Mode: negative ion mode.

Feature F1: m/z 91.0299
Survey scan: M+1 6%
- 91.0295,"100" = precursor
- 89.0143,"2"
- 73.0195,"2"
- 64.0181,"1" = C4H2N- loss of HCN
- 50.0024,"4" = C3N- loss of C2H3N
What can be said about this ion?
Tentative composition C5H3N2-. Elutes at 491 s. CE 30.
Ranked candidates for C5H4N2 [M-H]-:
- 0.26 Pyrrole-2-carbonitrile, N#Cc1ccc[nH]1
- 0.06 pent-2-enedinitrile, N#CC=CCC#N
- 0.05 1H-pyrrole-3-carbonitrile, N#Cc1cc[nH]c1
- 0.63 not listed

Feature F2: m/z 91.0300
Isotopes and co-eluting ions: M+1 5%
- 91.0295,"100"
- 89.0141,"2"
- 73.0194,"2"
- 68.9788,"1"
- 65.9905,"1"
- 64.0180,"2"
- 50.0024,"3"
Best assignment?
Tentative composition C5H3N2-. Elutes at 443 s. CE 30.

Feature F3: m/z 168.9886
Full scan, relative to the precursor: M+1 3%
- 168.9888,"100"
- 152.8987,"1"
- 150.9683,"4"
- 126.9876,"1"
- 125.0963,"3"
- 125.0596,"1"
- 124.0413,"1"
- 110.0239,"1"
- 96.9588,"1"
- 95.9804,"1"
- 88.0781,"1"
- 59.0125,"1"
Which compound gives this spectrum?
Likely inorganic or metal-containing ion. A better scan would help confirm this. Elutes at 556 s. CE 30.

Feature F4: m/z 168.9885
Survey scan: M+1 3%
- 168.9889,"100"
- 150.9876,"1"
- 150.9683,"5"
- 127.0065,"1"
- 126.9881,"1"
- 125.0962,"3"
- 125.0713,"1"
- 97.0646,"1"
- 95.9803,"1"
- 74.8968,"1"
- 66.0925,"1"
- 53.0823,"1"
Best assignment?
Likely inorganic or metal-containing ion. Elutes at 615 s. CE 30.

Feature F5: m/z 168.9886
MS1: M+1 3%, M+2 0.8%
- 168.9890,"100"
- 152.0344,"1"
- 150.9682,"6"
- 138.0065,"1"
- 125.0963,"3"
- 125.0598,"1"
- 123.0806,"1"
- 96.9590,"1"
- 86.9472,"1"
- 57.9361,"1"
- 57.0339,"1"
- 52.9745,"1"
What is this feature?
Likely inorganic or metal-containing ion. A better scan would help confirm this. Elutes at 657 s. CE 30.

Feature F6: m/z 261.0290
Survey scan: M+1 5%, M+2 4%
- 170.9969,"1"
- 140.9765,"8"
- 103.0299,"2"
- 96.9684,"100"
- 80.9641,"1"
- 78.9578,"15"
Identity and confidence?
Likely inorganic or metal-containing ion. Elutes at 294 s. CE 30.

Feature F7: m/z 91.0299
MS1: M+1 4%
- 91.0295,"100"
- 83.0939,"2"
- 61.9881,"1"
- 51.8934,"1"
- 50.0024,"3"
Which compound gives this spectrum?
The ion is C5H3N2-. A better scan would help confirm this. Elutes at 542 s. CE 30.

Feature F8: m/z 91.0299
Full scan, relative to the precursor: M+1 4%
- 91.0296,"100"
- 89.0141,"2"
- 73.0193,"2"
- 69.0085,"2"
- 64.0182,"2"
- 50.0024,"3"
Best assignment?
The ion is C5H3N2-. A better scan would help confirm this. Elutes at 613 s. CE 30.

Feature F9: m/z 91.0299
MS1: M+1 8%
- 91.0295,"100" = precursor
- 66.1203,"1"
- 50.0024,"4" = C3N- loss of C2H3N
Identity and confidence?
C5H3N2-; most likely C5H4N2 as [M-H]-. No structure assigned. A better scan would help confirm this. Elutes at 465 s. CE 30.
Ranked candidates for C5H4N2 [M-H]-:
- 0.34 Pyrrole-2-carbonitrile, N#Cc1ccc[nH]1
- 0.07 1H-pyrrole-3-carbonitrile, N#Cc1cc[nH]c1
- 0.03 pent-2-enedinitrile, N#CC=CCC#N
- 0.56 not listed

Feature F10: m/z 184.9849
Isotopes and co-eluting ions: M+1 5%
- 184.9850,"13" = precursor
- 166.9741,"3"
- 96.9684,"42" = H2O4P- loss of C3H4O3
- 78.9578,"100" = O3P-
- 78.9353,"1"
What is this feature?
[M-H]- of C3H7O7P; best candidate, uncertain: 3-phosphoglyceric acid, O=C(O)C(O)COP(=O)(O)O. Elutes at 292 s. CE 30.
Ranked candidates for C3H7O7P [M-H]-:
- 0.59 3-phosphoglyceric acid, O=C(O)C(O)COP(=O)(O)O
- 0.22 2-phosphoglyceric acid, O=C(O)C(CO)OP(=O)(O)O
- 0.03 phosphono 2,3-dihydroxypropanoate, O=C(OP(=O)(O)O)C(O)CO
- 0.16 not listed

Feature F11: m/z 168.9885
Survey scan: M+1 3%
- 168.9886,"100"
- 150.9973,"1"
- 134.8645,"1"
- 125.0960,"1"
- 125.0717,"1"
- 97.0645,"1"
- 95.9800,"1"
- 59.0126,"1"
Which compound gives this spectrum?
Likely inorganic or metal-containing ion. A better scan would help confirm this. Elutes at 204 s. CE 30.

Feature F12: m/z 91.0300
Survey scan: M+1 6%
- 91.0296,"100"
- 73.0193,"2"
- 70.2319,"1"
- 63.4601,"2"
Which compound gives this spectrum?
Tentative composition C5H3N2-. A better scan would help confirm this. Elutes at 596 s. CE 30.

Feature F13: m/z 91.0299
- 91.0295,"100" = precursor
- 89.0144,"2"
- 73.0193,"3"
- 64.0177,"1" = C4H2N- loss of HCN
- 50.0024,"4" = C3N- loss of C2H3N
Annotation?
Tentative composition C5H3N2-. A better scan would help confirm this. Elutes at 294 s. CE 30.
Ranked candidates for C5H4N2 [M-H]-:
- 0.22 Pyrrole-2-carbonitrile, N#Cc1ccc[nH]1
- 0.07 1H-pyrrole-3-carbonitrile, N#Cc1cc[nH]c1
- 0.71 not listed

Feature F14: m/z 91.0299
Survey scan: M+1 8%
- 91.0296,"100" = precursor
- 79.1474,"2"
- 50.0025,"2" = C3N- loss of C2H3N
What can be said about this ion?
C5H3N2-; most likely C5H4N2 as [M-H]-. No structure assigned. A better scan would help confirm this. Elutes at 680 s. CE 30.
Ranked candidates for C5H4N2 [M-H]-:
- 0.31 Pyrrole-2-carbonitrile, N#Cc1ccc[nH]1
- 0.05 1H-pyrrole-3-carbonitrile, N#Cc1cc[nH]c1
- 0.03 pent-2-enedinitrile, N#CC=CCC#N
- 0.61 not listed

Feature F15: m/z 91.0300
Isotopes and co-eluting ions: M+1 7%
- 91.0294,"100" = precursor
- 89.0144,"1"
- 64.0180,"4" = C4H2N- loss of HCN
- 57.9486,"1"
- 50.0024,"4" = C3N- loss of C2H3N
Annotation?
C5H3N2-; most likely C5H4N2 as [M-H]-. No structure assigned. Elutes at 323 s. CE 30.
Ranked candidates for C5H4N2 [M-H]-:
- 0.35 Pyrrole-2-carbonitrile, N#Cc1ccc[nH]1
- 0.09 1H-pyrrole-3-carbonitrile, N#Cc1cc[nH]c1
- 0.04 5-azabicyclo[2.1.0]pent-1-ene-2-carbonitrile, N#CC1=C2NC2C1
- 0.52 not listed

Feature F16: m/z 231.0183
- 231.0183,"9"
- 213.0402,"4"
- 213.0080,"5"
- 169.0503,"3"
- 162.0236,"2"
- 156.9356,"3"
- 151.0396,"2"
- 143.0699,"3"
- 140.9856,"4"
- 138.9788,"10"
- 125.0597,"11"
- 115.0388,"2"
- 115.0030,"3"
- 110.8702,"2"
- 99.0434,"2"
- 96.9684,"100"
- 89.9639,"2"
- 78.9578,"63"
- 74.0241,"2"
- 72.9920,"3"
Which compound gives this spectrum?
Likely inorganic or metal-containing ion. Elutes at 286 s. CE 30.

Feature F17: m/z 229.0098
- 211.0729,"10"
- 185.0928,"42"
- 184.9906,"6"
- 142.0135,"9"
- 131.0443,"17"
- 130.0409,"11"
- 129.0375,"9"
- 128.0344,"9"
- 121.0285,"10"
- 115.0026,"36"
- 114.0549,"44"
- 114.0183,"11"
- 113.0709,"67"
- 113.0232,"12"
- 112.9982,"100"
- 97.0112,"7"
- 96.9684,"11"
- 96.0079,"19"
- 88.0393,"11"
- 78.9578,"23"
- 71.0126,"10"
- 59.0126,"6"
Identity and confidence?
Tentative composition C8H3F6O-. The call may need more than this one scan. Some main peaks are unassigned, so the spectrum may be mixed. The spectrum may be mixed. Elutes at 290 s. CE 30.

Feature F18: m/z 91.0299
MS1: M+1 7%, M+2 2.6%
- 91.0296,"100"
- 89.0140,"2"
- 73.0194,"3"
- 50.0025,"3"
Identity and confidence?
Tentative composition C5H3N2-. A better scan would help confirm this. Elutes at 591 s. CE 30.

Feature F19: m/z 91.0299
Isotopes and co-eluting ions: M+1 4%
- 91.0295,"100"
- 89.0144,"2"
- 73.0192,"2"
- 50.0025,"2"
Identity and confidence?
Tentative composition C5H3N2-. A better scan would help confirm this. Elutes at 669 s. CE 30.

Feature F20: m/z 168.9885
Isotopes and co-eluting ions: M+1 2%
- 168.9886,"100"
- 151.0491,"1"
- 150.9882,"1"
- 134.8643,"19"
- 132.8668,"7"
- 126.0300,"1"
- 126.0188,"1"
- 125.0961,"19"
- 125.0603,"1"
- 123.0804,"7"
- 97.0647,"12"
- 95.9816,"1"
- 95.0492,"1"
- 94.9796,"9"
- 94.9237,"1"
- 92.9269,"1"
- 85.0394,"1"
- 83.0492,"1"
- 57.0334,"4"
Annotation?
Likely inorganic or metal-containing ion. A better scan would help confirm this. Elutes at 128 s. CE 30.

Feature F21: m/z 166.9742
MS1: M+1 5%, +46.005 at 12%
- 166.9734,"1" = precursor
- 78.9578,"100" = O3P- loss of C3H4O3
Best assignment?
Tentative composition C3H4O6P-. Another ion of the same compound would help confirm this. Elutes at 292 s. CE 30.

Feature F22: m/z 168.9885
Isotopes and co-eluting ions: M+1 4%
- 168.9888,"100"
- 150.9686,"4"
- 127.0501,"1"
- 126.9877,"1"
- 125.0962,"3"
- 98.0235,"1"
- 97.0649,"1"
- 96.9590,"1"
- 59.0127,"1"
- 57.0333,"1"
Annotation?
Likely inorganic or metal-containing ion. A better scan would help confirm this. Elutes at 525 s. CE 30.

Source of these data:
Organism: Homo sapiens
Acquired on: Thermo Q Exactive Plus Orbitrap
This injection: method: HILIC amide, negative mode, 1,2-13C-glucose labelling; genotype: doxycycline-inducible NRF2 knockdown (shNRF2); strain: A549; material: cultured cells; sample source: A549 Human Lung Cancer Cell; cell type: shNRF2-Luciferase
Project: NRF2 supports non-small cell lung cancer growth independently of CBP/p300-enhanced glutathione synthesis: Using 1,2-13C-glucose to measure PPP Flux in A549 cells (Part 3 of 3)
